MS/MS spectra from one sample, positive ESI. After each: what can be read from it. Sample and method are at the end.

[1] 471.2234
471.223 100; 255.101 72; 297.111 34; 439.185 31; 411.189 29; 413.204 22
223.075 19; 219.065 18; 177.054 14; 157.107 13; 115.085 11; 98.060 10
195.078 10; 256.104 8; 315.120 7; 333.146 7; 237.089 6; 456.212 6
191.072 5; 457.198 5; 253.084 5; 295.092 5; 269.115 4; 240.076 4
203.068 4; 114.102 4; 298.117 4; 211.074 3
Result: Fragments with one fitting formula: 115.085 C5H11N2O+, 98.060 C5H8NO+. Candidate ion formulas, none certain: C24H31N4O6+, score 0.41. Observed at 181 s.

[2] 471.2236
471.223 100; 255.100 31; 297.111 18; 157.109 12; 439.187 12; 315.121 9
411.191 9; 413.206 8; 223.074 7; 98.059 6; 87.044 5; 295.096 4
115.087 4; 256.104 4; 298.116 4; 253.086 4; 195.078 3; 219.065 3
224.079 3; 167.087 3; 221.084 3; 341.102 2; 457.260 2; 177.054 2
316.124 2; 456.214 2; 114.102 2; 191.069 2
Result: Fragments with one fitting formula: 115.087 C5H11N2O+, 87.044 C4H7O2+. Observed at 183 s.

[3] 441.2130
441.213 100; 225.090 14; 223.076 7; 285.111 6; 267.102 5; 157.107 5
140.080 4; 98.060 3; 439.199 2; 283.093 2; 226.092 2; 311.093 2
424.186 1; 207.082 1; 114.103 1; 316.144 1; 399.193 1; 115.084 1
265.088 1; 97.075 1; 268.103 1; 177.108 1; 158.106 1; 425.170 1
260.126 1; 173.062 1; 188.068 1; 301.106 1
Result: Candidate ion formulas, none certain: C23H29N4O5+, score 0.84. If right, neutral C23H28N4O5, [M+H]+. If C23H29N4O5+: main product ions: 424.186 C23H26N3O5+, 399.193 C22H27N2O5+, 316.144 C20H18N3O+, 301.106 C17H17O5+, 285.111 C17H17O4+, 267.102 C17H15O3+, 225.090 C15H13O2+, 223.076 C15H11O2+, 157.107 C6H13N4O+, 140.080 C6H10N3O+, 114.103 C5H12N3+, 98.060 C5H8NO+, 97.075 C5H9N2+. Observed at 185 s.

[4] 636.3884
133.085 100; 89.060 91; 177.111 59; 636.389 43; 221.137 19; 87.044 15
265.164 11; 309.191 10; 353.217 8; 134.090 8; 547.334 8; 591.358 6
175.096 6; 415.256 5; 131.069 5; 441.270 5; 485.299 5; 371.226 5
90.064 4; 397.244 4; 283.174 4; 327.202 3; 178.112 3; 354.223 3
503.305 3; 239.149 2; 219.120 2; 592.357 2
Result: Fragments with one fitting formula: 89.060 C4H9O2+, 87.044 C4H7O2+. Observed at 183 s.

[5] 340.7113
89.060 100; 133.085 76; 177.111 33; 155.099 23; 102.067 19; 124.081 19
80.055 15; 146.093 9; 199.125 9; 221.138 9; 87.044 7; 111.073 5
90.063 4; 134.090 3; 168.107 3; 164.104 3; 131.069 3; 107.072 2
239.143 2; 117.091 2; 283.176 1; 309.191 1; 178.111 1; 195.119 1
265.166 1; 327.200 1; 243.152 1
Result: Fragments with one fitting formula: 89.060 C4H9O2+, 87.044 C4H7O2+. Observed at 187 s.

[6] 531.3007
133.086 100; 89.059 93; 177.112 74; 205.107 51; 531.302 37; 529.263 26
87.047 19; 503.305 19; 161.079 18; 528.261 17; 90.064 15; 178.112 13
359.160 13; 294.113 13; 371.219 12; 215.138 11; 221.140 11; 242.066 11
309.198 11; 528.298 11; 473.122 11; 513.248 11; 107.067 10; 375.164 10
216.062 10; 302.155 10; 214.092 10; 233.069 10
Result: Ion C23H47O13+, likely [M+H]+ of C23H46O13; structure open. Confidence 0.75. Observed at 186 s.
Possible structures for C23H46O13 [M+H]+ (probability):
  O=C(O)CCOCCOCCOCCOCCOCCOCCOCCOCCOCCOCCO 21%
  CC(OCCOCCOCCOCCOCCOCCOCCOCCOCCOCCO)C(=O)O 5%
  COC(=O)COCCOCCOCCOCCOCCOCCOCCOCCOCCOCCO 5%
  none of these 69%
Peaks:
  m/z 531.302 precursor
  m/z 503.305 C22H47O12+ (CO lost)
  m/z 205.107 C9H17O5+
  m/z 177.112 C8H17O4+
  m/z 161.079 C7H13O4+
  m/z 133.086 C6H13O3+
  m/z 89.059 C4H9O2+

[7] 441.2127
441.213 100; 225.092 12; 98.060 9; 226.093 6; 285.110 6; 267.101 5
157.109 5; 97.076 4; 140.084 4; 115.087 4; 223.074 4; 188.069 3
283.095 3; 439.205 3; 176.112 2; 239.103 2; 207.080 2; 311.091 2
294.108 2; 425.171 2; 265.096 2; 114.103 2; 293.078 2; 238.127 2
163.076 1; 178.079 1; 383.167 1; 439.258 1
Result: Fragments with one fitting formula: 115.087 C5H11N2O+, 97.076 C5H9N2+. Candidate ion formulas, none certain: C23H29N4O5+, score 0.15. Observed at 185 s.

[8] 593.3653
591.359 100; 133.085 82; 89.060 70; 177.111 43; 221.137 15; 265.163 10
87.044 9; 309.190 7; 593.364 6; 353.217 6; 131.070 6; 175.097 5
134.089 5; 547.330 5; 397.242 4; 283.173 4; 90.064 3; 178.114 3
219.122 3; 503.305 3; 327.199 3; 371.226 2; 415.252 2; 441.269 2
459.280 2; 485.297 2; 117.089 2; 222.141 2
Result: Fragments with one fitting formula: 89.060 C4H9O2+, 87.044 C4H7O2+. Observed at 179 s.

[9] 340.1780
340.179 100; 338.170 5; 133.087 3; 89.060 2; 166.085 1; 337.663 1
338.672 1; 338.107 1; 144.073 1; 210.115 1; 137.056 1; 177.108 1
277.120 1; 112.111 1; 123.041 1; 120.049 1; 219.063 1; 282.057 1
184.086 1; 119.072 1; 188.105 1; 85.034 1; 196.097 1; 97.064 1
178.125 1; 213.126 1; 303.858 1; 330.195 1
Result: Neutral losses: C6H10O5 to 178.125. Fragments with one fitting formula: 112.111 C7H14N+, 89.060 C4H9O2+. Observed at 184 s.

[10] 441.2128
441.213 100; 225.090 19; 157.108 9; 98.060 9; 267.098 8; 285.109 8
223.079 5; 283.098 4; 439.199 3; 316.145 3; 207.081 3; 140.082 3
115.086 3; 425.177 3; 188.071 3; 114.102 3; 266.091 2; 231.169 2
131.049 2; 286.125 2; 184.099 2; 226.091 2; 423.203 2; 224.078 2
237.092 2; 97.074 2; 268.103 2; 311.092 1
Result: Fragments with one fitting formula: 115.086 C5H11N2O+. Candidate ion formulas, none certain: C23H29N4O5+, score 0.49. Observed at 186 s.

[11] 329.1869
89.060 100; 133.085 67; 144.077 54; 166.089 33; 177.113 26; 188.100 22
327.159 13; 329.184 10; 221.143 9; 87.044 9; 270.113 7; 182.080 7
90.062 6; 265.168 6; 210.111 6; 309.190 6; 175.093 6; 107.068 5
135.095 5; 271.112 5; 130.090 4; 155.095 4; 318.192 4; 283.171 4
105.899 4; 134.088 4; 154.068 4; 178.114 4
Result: Fragments with one fitting formula: 89.060 C4H9O2+, 87.044 C4H7O2+. Observed at 183 s.

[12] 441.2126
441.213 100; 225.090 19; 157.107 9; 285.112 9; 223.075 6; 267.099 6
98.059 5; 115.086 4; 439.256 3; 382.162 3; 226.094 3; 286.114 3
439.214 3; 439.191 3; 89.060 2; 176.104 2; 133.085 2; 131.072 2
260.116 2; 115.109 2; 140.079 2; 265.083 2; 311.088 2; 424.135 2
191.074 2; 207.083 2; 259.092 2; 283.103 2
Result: Fragments with one fitting formula: 115.086 C5H11N2O+, 89.060 C4H9O2+. Observed at 182 s.

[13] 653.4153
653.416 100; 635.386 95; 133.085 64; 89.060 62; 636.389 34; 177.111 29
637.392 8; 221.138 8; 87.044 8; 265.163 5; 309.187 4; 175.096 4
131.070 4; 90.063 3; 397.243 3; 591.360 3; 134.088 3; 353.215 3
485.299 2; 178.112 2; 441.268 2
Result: Fragments with one fitting formula: 89.060 C4H9O2+, 87.044 C4H7O2+. Observed at 183 s.

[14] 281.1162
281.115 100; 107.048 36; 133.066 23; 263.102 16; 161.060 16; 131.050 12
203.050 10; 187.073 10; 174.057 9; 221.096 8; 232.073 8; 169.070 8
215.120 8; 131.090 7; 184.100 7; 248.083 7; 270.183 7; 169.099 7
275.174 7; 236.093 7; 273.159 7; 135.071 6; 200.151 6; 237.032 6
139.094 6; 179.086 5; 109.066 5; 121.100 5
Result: Ion C18H17O3+, likely [M+H]+ of C18H16O3; structure open. Observed at 190 s.

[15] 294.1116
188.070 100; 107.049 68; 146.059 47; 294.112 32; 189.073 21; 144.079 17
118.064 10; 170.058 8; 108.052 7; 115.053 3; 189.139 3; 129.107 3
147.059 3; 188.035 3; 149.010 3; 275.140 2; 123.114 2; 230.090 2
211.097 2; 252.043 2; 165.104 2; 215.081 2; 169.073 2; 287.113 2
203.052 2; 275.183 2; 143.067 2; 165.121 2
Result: Best ion formula, uncertain: C18H16NO3+. Confidence 0.57. Observed at 188 s.
Peaks:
  m/z 294.112 precursor
  m/z 188.070 C11H10NO2+ (C7H6O lost)
  m/z 146.059 C9H8NO+ (C9H8O2 lost)
  m/z 144.079 C10H10N+ (C8H6O3 lost)
  m/z 118.064 C8H8N+ (C10H8O3 lost)
  m/z 107.049 C7H7O+ (C11H9NO2 lost)

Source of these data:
Sample origin: Homo sapiens
Mass spectrometer: maXis impact HD
Preparation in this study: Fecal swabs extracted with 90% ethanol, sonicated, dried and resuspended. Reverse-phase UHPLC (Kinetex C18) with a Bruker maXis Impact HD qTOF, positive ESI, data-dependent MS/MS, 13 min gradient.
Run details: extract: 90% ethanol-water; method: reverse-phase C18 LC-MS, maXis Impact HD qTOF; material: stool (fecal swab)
Project: American Gut Phase 1 - Metabolomics
